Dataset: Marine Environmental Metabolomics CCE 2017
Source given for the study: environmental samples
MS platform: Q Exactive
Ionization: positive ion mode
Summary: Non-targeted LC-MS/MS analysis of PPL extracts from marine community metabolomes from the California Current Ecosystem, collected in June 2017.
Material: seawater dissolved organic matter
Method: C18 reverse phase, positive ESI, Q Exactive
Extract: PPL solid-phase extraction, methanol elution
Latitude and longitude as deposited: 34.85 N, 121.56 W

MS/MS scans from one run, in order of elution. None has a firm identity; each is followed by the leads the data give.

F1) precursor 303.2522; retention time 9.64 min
95.086 [100] [C7H11+]
285.242 [97] [C17H33O3+]
81.070 [63] [C6H9+]
85.101 [52] [C6H13+]
109.101 [50] [C8H13+]
211.206 [31] [C14H27O+]
97.101 [24] [C7H13+]
83.086 [23] [C6H11+]
123.117 [21] [C9H15+]
119.086 [19] [C9H11+]
Identity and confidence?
Tentatively the lipid MG 14:0 (C17H34O4, [M+H]+).

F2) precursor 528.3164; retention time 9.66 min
215.180 [100] [C16H23+]
145.101 [48]
239.179 [47] [C18H23+]
131.086 [45] [C10H11+]
257.190 [44] [C18H25O+]
173.133 [44] [C13H17+]
119.086 [40] [C9H11+]
133.101 [39] [C10H13+]
105.070 [38] [C8H9+]
159.117 [36] [C12H15+]
Best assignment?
Ion formula probably C27H46NO9+.

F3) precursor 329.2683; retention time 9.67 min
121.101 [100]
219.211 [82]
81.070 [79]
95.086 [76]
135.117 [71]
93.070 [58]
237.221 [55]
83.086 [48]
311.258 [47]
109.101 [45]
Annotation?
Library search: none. No confident formula. Mass differences fit H2O to 311.258. Small ions: 121.101 C9H13+, 109.101 C8H13+, 95.086 C7H11+, 93.070 C7H9+, 83.086 C6H11+, 81.070 C6H9+.

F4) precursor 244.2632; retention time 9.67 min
226.253 [100] [C15H32N+]
244.264 [13] [C15H34NO+ precursor]
83.086 [13] [C6H11+]
97.101 [9] [C7H13+]
Identity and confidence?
Tentatively the lipid SPB 15:0;O (C15H33NO, [M+H]+).

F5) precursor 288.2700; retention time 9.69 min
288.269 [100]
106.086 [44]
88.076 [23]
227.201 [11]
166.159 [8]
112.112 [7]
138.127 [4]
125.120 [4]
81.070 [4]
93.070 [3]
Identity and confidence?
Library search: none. No confident formula. Small ions: 166.159 C11H20N+, 138.127 C9H16N+, 112.112 C7H14N+, 93.070 C7H9+, 88.076 C4H10NO+, 81.070 C6H9+.

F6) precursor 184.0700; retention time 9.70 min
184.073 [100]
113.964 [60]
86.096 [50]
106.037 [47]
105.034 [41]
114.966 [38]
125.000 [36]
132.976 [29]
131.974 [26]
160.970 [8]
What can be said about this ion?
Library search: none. No confident formula.

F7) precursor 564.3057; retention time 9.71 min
146.982 [100] [C2H5NaO4P+]
505.233 [75] [C25H39NaO7P+]
86.096 [41] [C5H12N+]
381.240 [33]
564.307 [25] [C28H48NNaO7P+ precursor]
133.101 [13] [C10H13+]
91.054 [10] [C7H7+]
359.259 [9] [C23H35O3+]
93.070 [9] [C7H9+]
119.086 [7] [C9H11+]
Annotation?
Probably LPC 20:5, C28H48NO7P, as [M+Na]+.

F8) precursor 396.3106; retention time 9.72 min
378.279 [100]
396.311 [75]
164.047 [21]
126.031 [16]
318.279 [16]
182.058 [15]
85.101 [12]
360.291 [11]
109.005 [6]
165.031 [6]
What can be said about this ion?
Ion formula C23H42NO4+; adduct and structure open. This scan alone may not settle the call.

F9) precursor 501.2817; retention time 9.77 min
117.055 [100] [C5H9O3+]
329.268 [21] [C19H37O4+]
155.010 [13] [C3H8O5P+]
98.984 [9] [H4O4P+]
253.047 [7] [C8H14O7P+]
311.257 [6] [C19H35O3+]
173.021 [5] [C3H10O6P+]
197.021 [4] [C5H10O6P+]
Best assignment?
Tentatively the lipid LPG 16:0;O (C22H45O10P, [M+H]+).

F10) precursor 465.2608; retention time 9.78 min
311.257 [100] [C19H35O3+]
155.010 [31] [C3H8O5P+]
253.047 [14] [C8H14O7P+]
117.055 [13] [C5H9O3+]
83.086 [13] [C6H11+]
98.984 [9] [H4O4P+]
97.101 [9] [C7H13+]
137.000 [9] [C3H6O4P+]
237.221 [8] [C16H29O+]
447.251 [6] [C22H40O7P+]
Best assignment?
Ion formula probably C22H42O8P+.

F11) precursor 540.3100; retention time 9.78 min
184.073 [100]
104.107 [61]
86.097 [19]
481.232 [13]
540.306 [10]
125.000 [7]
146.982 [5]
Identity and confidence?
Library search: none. No confident formula. Small ions: 104.107 C5H14NO+, 86.097 C5H12N+. Often a marker: 104.107 (choline); isomers are possible.

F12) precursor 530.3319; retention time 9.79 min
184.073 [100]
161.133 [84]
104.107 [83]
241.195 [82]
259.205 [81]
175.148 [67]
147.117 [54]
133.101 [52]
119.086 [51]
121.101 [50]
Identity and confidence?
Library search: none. No confident formula. Small ions: 161.133 C12H17+, 147.117 C11H15+, 133.101 C10H13+, 121.101 C9H13+, 119.086 C9H11+, 104.107 C5H14NO+. Often a marker: 104.107 (choline); isomers are possible.

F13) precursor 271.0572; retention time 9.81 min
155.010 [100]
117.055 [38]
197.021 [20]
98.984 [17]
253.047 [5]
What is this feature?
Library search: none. Candidate ion formulas, none certain: C8H16O8P+ (100% of fragment height); C13H12NaO5+ (100% of fragment height). If C8H16O8P+: fragment formulas: 253.047 C8H14O7P+, 197.021 C5H10O6P+, 155.010 C3H8O5P+, 117.055 C5H9O3+, 98.984 H4O4P+.

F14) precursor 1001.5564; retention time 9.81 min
117.055 [100] [C5H9O3+]
329.268 [60] [C19H37O4+]
253.047 [16] [C8H14O7P+]
155.010 [10] [C3H8O5P+]
311.257 [9] [C19H35O3+]
98.984 [7] [H4O4P+]
173.021 [6] [C3H10O6P+]
197.021 [5] [C5H10O6P+]
247.058 [4] [C6H16O8P+]
Best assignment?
Likely formula C22H45O10P ([2M+H]+, ion C44H91O20P2+). Another ion of the same compound would help confirm this.

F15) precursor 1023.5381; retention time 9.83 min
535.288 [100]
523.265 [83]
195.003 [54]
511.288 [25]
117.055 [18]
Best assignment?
Ion formula C44H90NaO20P2+; adduct and structure open. Another ion of the same compound would help confirm this. Some main peaks are unassigned, so the spectrum may be mixed.

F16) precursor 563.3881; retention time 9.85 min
133.101 [100] [C10H13+]
471.326 [61] [C33H43O2+]
157.101 [52] [C12H13+]
173.133 [51] [C13H17+]
171.117 [39] [C13H15+]
145.101 [27]
221.154 [26] [C14H21O2+]
563.389 [24] [C40H51O2+ precursor]
119.086 [23] [C9H11+]
165.091 [23] [C10H13O2+]
What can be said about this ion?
Likely formula C40H50O2 ([M+H]+, ion C40H51O2+).

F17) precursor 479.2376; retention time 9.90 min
479.237 [100] [C20H41NaO9P+ precursor]
195.003 [87] [C3H9NaO6P+]
338.277 [73]
285.242 [62] [C17H33O3+]
176.992 [45] [C3H7NaO5P+]
81.070 [15] [C6H9+]
95.086 [14] [C7H11+]
387.192 [14]
461.225 [12]
109.101 [9] [C8H13+]
What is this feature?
Probably LPG 14:0, C20H41O9P, as [M+Na]+.

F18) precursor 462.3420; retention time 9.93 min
462.343 [100] [C24H48NO7+ precursor]
104.107 [92] [C5H14NO+]
132.102 [18] [C6H14NO2+]
What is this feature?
Tentatively LDGCC 14:0, CCCCCCCCCCCCCC(=O)OCC(O)COC(OCC[N+](C)(C)C)C(=O)[O-] or a related isomer (C24H47NO7, [M+H]+).
Ranked candidates for C24H47NO7 [M+H]+: LDGCC 14:0, CCCCCCCCCCCCCC(=O)OCC(O)COC(OCC[N+](C)(C)C)C(=O)[O-], p=0.63 | none of these, p=0.37

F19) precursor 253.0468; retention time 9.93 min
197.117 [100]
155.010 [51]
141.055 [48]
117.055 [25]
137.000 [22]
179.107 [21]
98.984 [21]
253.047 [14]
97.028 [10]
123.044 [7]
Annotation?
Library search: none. No confident formula. Small ions: 141.055 C7H9O3+, 123.044 C7H7O2+, 117.055 C5H9O3+, 97.028 C5H5O2+.

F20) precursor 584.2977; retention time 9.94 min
385.274 [100] [C25H37O3+]
102.055 [34] [C4H8NO2+]
91.054 [21] [C7H7+]
93.070 [18] [C7H9+]
79.054 [18] [C6H7+]
105.070 [15] [C8H9+]
184.073 [13] [C5H15NO4P+]
131.086 [12] [C10H11+]
119.086 [12] [C9H11+]
81.070 [12] [C6H9+]
Identity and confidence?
Ion formula probably C29H47NO9P+.

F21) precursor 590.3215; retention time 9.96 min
146.982 [100] [C2H5NaO4P+]
531.248 [92] [C27H41NaO7P+]
86.097 [45] [C5H12N+]
407.256 [42]
590.321 [26] [C30H50NNaO7P+ precursor]
385.274 [17] [C25H37O3+]
91.054 [10] [C7H7+]
79.055 [9] [C6H7+]
93.070 [8] [C7H9+]
104.107 [8] [C5H14NO+]
Annotation?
Tentatively the lipid LPC 22:6 (C30H50NO7P, [M+Na]+).

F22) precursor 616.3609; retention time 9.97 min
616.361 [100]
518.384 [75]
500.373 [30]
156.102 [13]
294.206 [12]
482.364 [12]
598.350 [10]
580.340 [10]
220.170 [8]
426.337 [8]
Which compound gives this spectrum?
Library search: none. Candidate ion formulas, none certain: C33H55KNO7+ (100% of fragment height). Mass differences fit H2O to 598.350, 2 H2O to 580.340, H3PO4 to 518.384. Small ions: 156.102 C8H14NO2+.

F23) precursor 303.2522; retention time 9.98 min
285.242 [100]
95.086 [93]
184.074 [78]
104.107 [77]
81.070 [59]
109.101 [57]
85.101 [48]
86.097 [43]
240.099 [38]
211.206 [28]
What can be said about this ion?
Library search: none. No confident formula. Mass differences fit H2O to 285.242. Small ions: 95.086 C7H11+, 86.097 C5H12N+, 85.101 C6H13+, 81.070 C6H9+.

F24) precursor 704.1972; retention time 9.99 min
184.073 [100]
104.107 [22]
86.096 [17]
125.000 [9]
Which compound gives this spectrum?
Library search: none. Candidate ion formulas, none certain: C34H35NNaO14+ (100% of fragment height). Small ions: 104.107 C5H14NO+, 86.096 C5H12N+. Often a marker: 104.107 (choline); isomers are possible.

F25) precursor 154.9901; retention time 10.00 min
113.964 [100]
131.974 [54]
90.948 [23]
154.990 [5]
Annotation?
Likely inorganic or metal-containing ion.

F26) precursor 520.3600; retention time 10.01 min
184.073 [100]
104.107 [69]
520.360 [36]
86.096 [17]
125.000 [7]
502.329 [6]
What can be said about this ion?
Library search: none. Candidate ion formulas, none certain: C28H51NNaO6+ (93% of fragment height). Small ions: 104.107 C5H14NO+, 86.096 C5H12N+. Often a marker: 104.107 (choline); isomers are possible.

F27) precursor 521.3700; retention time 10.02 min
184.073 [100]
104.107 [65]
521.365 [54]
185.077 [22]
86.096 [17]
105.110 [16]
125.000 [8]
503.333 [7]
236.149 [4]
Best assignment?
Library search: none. No confident formula. Small ions: 104.107 C5H14NO+, 86.096 C5H12N+. Often a marker: 104.107 (choline); isomers are possible.

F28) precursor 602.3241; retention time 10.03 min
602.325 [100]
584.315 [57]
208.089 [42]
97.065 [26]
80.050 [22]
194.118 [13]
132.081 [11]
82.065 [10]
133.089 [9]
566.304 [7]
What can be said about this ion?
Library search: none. Candidate ion formulas, none certain: C33H49NO7P+ (100% of fragment height); C34H49ClNO6+ (100% of fragment height). Top candidate: [M+H]+ of C33H48NO7P. If C33H49NO7P+: fragments: 584.315 C33H47NO6P+, 566.304 C33H45NO5P+, 194.118 C11H16NO2+, 132.081 C9H10N+, 97.065 C6H9O+, 82.065 C5H8N+, 80.050 C5H6N+. Mass differences fit H2O to 584.315, 2 H2O to 566.304.

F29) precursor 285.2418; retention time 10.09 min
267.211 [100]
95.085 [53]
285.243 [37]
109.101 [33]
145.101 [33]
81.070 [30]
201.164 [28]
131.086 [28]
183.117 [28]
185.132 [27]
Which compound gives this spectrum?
Ion formula C17H33O3+; adduct and structure open. This scan alone may not settle the call.

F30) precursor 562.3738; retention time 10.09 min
104.107 [100] [C5H14NO+]
562.375 [67] [C32H52NO7+ precursor]
132.102 [23] [C6H14NO2+]
178.107 [6] [C7H16NO4+]
86.096 [5] [C5H12N+]
Best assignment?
Tentatively LDGCC 22:6, CCC=CCC=CCC=CCC=CCC=CCC=CCCC(=O)OCC(O)COC(OCC[N+](C)(C)C)C(=O)[O-] or a related isomer (C32H51NO7, [M+H]+).
Ranked candidates for C32H51NO7 [M+H]+: LDGCC 22:6, CCC=CCC=CCC=CCC=CCC=CCC=CCCC(=O)OCC(O)COC(OCC[N+](C)(C)C)C(=O)[O-], p=0.66 | CCC=CCC=CCC=CCC=CCC=CCC=CCCC(=O)OC(CO)COC(OCC[N+](C)(C)C)C(=O)[O-] (in silico), p=0.03 | none of these, p=0.31
